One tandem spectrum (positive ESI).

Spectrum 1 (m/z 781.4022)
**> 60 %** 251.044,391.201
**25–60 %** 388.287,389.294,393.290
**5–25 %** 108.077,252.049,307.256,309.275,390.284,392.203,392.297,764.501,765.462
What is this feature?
Best ion formula, uncertain: C44H63O8P2+. This ion alone may not settle the call. (p = 0.53). Retention time: 29.7 min.
Peak formulas, by exact mass: 251.044 C5H17O7P2+

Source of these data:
The study covers: Salinispora, Pseudomonas stutzeri, Pseudomonas plecoglossicida, Bacillus velezensis
Mass spectrometer: micrOTOF-Q II
Preparation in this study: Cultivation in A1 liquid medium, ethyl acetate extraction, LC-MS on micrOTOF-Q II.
Medium: A1 liquid medium
Extract: ethyl acetate
Material: culture extract
Dataset: Dataset Creation from GNPS Molcular Networking - LOTE03
